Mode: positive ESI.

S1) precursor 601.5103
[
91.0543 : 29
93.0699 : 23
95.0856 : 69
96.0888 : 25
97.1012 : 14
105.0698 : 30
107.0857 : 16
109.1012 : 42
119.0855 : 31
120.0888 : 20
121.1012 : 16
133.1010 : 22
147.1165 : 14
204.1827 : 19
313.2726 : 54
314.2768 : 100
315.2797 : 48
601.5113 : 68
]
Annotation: Small ions: 147.1165 C11H15+, 133.1010 C10H13+, 121.1012 C9H13+, 119.0855 C9H11+, 109.1012 C8H13+, 107.0857 C8H11+, 105.0698 C8H9+, 97.1012 C7H13+, 95.0856 C7H11+, 93.0699 C7H9+, 91.0543 C7H7+. Commonly read as 91.0543 (benzyl or tropylium), though other structures fit. tR 39.1 min.

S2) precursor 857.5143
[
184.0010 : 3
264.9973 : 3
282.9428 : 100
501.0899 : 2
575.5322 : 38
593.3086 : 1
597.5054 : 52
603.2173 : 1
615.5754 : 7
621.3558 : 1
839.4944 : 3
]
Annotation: Composition C43H79NaO13P+; not identified further. A better scan would help confirm this. Much of the strong signal is not assigned to this ion. tR 38.9 min.

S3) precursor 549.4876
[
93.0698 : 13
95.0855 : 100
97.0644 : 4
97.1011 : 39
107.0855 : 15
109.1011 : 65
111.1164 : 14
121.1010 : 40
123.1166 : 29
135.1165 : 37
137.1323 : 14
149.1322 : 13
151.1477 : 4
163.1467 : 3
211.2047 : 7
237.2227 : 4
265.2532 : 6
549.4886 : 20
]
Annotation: Likely formula C35H66O5 ([M+H-H2O]+, ion C35H65O4+). Class: Glycerolipids. Estimated probability 0.90. tR 37.3 min.
Annotated peaks: 549.4886 C35H65O4+ precursor; 265.2532 C18H33O+; 211.2047 C14H27O+; 149.1322 C11H17+; 137.1323 C10H17+; 135.1165 C10H15+; 123.1166 C9H15+; 121.1010 C9H13+; 111.1164 C8H15+; 109.1011 C8H13+; 107.0855 C8H11+; 97.1011 C7H13+; 95.0855 C7H11+; 93.0698 C7H9+

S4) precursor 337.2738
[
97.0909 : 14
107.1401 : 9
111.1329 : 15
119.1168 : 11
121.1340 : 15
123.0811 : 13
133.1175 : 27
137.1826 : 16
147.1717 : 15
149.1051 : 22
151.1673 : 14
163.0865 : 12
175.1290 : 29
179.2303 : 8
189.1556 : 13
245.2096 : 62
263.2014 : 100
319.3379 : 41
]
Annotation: Best ion formula, uncertain: C21H37O3+. tR 38.7 min.

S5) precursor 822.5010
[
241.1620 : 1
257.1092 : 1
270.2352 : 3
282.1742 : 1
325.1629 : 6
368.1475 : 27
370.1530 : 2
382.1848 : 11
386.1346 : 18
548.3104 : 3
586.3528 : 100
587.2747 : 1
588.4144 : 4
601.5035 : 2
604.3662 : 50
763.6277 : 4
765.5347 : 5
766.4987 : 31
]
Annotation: Likely formula C48H69N3O7 ([M+Na]+, ion C48H69N3NaO7+). A better scan would help confirm this. Estimated probability 0.83. tR 38.0 min.
Annotated peaks: 766.4987 C47H69NNaO6+; 586.3528 C37H48NO5+
Possible structures for C48H69N3O7 [M+Na]+ (probability): 0.05 CC(C)(C)c1cc(Cn2c(=O)n(Cc3cc(C(C)(C)C)c(O)c(C(C)(C)C)c3)c(=O)n(Cc3cc(C(C)(C)C)c(O)c(C(C)(C)CO)c3)c2=O)cc(C(C)(C)C)c1O (in silico); 0.03 CC(C)(C)c1cc(Cn2c(=O)n(Cc3cc(C(C)(C)C)c(O)c(C(C)(C)C)c3)c(=O)n(C(O)c3cc(C(C)(C)C)c(O)c(C(C)(C)C)c3)c2=O)cc(C(C)(C)C)c1O (in silico); 0.03 CC(C)(C)c1cc(Cn2c(=O)n(Cc3cc(C(C)(C)C)c(O)c(C(C)(C)C)c3)c(=O)n(Cc3cc(C(C)(C)C)c(O)c(C(C)(C)C)c3O)c2=O)cc(C(C)(C)C)c1O (in silico); 0.89 not listed

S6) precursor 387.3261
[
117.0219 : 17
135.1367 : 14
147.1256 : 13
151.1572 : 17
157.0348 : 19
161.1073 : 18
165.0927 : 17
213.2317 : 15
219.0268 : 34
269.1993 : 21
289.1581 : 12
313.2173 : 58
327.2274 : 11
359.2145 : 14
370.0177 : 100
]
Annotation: Composition C26H43O2+; not identified further. A better scan would help confirm this. tR 39.9 min.

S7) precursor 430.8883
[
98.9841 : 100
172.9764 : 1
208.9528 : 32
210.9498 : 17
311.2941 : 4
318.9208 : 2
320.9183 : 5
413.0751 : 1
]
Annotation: Likely inorganic or metal-containing ion. Estimated probability 0.80. tR 37.4 min.

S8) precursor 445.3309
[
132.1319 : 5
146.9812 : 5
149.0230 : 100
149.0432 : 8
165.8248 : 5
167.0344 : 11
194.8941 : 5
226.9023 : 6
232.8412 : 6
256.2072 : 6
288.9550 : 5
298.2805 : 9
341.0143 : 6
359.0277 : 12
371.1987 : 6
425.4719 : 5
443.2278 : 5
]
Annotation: Likely formula C28H44O4 ([M+H]+, ion C28H45O4+). A better scan would help confirm this. Estimated probability 0.77. tR 38.5 min.
Annotated peaks: 167.0344 C8H7O4+; 149.0230 C8H5O3+

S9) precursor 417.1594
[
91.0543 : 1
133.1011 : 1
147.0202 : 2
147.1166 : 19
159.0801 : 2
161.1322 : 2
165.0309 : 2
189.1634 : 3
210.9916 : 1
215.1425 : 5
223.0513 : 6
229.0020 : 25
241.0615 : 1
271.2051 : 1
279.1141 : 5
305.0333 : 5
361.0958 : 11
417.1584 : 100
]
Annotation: Tentatively CC(C)(C)c1ccc(OP2OCC3(COP(O)OC3)CO2)c(C(C)(C)C)c1 or a related isomer (C19H30O6P2, [M+H]+). Estimated probability 0.51. tR 39.7 min.
Annotated peaks: 417.1584 C19H31O6P2+ precursor; 361.0958 C15H23O6P2+; 305.0333 C11H15O6P2+; 279.1141 C15H20O3P+; 229.0020 C5H11O6P2+; 223.0513 C11H12O3P+; 215.1425 C15H19O+; 210.9916 C5H9O5P2+; 189.1634 C14H21+; 161.1322 C12H17+; 159.0801 C11H11O+; 147.1166 C11H15+; 147.0202 C5H8O3P+; 133.1011 C10H13+; 91.0543 C7H7+
Possible structures for C19H30O6P2 [M+H]+ (probability): 0.35 CC(C)(C)c1ccc(OP2OCC3(COP(O)OC3)CO2)c(C(C)(C)C)c1; 0.65 not listed

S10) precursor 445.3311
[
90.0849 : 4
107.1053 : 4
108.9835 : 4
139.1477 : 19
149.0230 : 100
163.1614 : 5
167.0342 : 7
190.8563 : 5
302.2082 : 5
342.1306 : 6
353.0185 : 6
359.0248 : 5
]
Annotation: Likely formula C28H44O4 ([M+H]+, ion C28H45O4+). Estimated probability 0.79. tR 39.5 min.
Annotated peaks: 167.0342 C8H7O4+; 149.0230 C8H5O3+; 139.1477 C10H19+
Possible structures for C28H44O4 [M+H]+ (probability): 0.11 CCCCCCC=CCCOC(=O)c1ccccc1C(=O)OCCCCCCCCCC (in silico); 0.89 not listed

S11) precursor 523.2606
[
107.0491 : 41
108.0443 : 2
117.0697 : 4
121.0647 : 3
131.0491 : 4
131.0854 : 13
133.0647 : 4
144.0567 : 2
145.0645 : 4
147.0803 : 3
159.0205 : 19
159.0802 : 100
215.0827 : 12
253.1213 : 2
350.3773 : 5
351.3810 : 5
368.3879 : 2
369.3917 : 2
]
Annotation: Small ions: 131.0854 C10H11+, 107.0491 C7H7O+. Ranked ion formulas (unconfirmed): C31H40O5P+ 0.16. tR 39.3 min.

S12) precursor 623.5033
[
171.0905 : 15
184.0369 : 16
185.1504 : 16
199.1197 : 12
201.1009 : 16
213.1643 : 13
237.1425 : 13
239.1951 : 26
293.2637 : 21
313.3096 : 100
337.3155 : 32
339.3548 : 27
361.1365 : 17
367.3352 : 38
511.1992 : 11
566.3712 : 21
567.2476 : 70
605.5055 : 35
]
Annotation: Composition C41H67O4+; not identified further. A better scan would help confirm this. tR 37.8 min.

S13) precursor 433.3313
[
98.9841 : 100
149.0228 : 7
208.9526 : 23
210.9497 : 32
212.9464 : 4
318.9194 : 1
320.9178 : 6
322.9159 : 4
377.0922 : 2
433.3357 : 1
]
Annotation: Best ion formula, uncertain: C27H45O4+. This ion alone may not settle the call. Much of the strong signal is not assigned to this ion. tR 36.6 min.

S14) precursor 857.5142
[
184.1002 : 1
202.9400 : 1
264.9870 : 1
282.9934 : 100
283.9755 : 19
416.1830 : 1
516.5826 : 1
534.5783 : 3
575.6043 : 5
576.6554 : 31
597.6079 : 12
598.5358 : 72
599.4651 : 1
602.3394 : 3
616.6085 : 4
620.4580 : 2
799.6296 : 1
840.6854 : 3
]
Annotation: Composition C43H79NaO13P+; not identified further. A better scan would help confirm this. tR 40.0 min.

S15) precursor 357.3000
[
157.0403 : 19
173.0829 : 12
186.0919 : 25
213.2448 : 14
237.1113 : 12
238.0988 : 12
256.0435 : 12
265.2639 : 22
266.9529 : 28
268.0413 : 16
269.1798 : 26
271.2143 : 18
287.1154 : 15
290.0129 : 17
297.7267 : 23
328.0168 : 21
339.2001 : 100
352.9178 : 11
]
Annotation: Best ion formula, uncertain: C21H41O4+. A better scan would help confirm this. tR 40.1 min.

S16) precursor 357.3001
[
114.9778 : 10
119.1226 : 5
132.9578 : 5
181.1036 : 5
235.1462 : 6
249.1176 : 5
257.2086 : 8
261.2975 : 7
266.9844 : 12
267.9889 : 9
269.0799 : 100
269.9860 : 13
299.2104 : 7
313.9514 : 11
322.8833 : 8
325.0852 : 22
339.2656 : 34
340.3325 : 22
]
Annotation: Best ion formula, uncertain: C21H41O4+. A better scan would help confirm this. tR 37.6 min.

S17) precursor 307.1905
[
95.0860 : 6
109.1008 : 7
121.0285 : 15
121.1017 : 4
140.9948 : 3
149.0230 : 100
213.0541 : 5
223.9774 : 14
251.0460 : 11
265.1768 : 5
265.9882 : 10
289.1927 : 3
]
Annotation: Likely formula C18H26O4 ([M+H]+, ion C18H27O4+). Estimated probability 0.95. tR 40.2 min.
Annotated peaks: 149.0230 C8H5O3+; 121.1017 C9H13+; 121.0285 C7H5O2+; 109.1008 C8H13+; 95.0860 C7H11+
Possible structures for C18H26O4 [M+H]+ (probability): 0.30 Dipentyl phthalate, CCCCCOC(=O)c1ccccc1C(=O)OCCCCC; 0.04 Diisopentyl phthalate, CC(C)CCOC(=O)c1ccccc1C(=O)OCCC(C)C; 0.03 1-O-butyl 2-O-hexyl benzene-1,2-dicarboxylate, CCCCCCOC(=O)c1ccccc1C(=O)OCCCC; 0.63 not listed

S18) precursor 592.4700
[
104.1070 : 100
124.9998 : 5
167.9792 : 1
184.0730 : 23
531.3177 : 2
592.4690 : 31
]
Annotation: Likely formula C32H66NO6P ([M+H]+, ion C32H67NO6P+). Class: Glycerophospholipids. Estimated probability 0.98. tR 38.8 min.
Annotated peaks: 592.4690 C32H67NO6P+ precursor; 184.0730 C5H15NO4P+; 124.9998 C2H6O4P+; 104.1070 C5H14NO+

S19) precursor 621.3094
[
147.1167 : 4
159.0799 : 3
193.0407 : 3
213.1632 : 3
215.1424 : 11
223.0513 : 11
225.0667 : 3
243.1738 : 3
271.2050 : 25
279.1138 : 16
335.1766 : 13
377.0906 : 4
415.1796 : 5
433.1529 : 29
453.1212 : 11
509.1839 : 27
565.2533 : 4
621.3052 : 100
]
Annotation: Small ions: 147.1167 C11H15+. Ranked ion formulas (unconfirmed): C33H51O7P2+ 0.09. tR 39.4 min.

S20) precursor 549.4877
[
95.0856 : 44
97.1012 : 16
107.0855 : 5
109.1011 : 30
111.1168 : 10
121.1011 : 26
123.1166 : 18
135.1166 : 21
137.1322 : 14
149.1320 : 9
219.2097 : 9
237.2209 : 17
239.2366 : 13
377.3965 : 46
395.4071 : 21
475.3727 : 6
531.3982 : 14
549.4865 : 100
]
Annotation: Composition C35H65O4+; not identified further. Estimated probability 0.99. tR 38.3 min.
Annotated peaks: 549.4865 C35H65O4+ precursor; 239.2366 C16H31O+; 237.2209 C16H29O+; 219.2097 C16H27+; 149.1320 C11H17+; 137.1322 C10H17+; 135.1166 C10H15+; 123.1166 C9H15+; 121.1011 C9H13+; 111.1168 C8H15+; 109.1011 C8H13+; 107.0855 C8H11+; 97.1012 C7H13+; 95.0856 C7H11+

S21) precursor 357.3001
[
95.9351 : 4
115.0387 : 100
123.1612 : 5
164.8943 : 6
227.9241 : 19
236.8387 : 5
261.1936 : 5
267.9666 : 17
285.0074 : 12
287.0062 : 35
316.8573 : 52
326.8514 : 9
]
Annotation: Best ion formula, uncertain: C21H41O4+. tR 38.9 min.

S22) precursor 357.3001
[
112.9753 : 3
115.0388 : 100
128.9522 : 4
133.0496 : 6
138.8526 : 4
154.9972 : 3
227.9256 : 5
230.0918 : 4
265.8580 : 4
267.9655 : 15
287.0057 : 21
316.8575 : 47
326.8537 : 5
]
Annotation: Best ion formula, uncertain: C21H41O4+. Estimated probability 0.62. tR 36.5 min.
Annotated peaks: 133.0496 C5H9O4+; 115.0388 C5H7O3+

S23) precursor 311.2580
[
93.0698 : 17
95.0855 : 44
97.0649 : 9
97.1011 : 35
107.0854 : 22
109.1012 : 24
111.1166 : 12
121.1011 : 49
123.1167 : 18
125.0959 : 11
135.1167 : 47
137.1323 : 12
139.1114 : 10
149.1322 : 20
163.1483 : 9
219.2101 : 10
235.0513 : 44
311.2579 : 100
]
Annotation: Composition C19H35O3+; not identified further. Estimated probability 1.00. tR 36.9 min.
Annotated peaks: 311.2579 C19H35O3+ precursor; 219.2101 C16H27+; 163.1483 C12H19+; 149.1322 C11H17+; 139.1114 C9H15O+; 137.1323 C10H17+; 135.1167 C10H15+; 125.0959 C8H13O+; 123.1167 C9H15+; 121.1011 C9H13+; 111.1166 C8H15+; 109.1012 C8H13+; 107.0854 C8H11+; 97.1011 C7H13+; 97.0649 C6H9O+; 95.0855 C7H11+; 93.0698 C7H9+

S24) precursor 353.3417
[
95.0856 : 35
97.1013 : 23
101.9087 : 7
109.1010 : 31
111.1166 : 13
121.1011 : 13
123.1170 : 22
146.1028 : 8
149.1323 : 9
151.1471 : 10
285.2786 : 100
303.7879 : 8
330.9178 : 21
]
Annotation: Likely formula C23H44O2 ([M+H]+, ion C23H45O2+). Estimated probability 0.88. tR 39.9 min.
Annotated peaks: 285.2786 C18H37O2+; 151.1471 C11H19+; 149.1323 C11H17+; 123.1170 C9H15+; 121.1011 C9H13+; 111.1166 C8H15+; 109.1010 C8H13+; 97.1013 C7H13+; 95.0856 C7H11+

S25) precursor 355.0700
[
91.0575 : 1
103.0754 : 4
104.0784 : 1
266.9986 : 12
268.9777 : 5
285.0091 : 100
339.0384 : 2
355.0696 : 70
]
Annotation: Likely siloxane background ion. Estimated probability 0.95. tR 37.2 min.

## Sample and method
Species: Homo sapiens
Mass spectrometer: LTQ Orbitrap Velos
Material: cultured lung cells, lipid extract
Time: 12 h
Extract: MPLEx chloroform/methanol, organic phase (lipids)
Strain: Calu-3
Method: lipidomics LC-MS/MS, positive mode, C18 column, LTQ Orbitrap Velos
Treatment: mock infection
Project: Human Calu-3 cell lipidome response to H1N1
Tags: omics, lipidomics, H7N9
Accession: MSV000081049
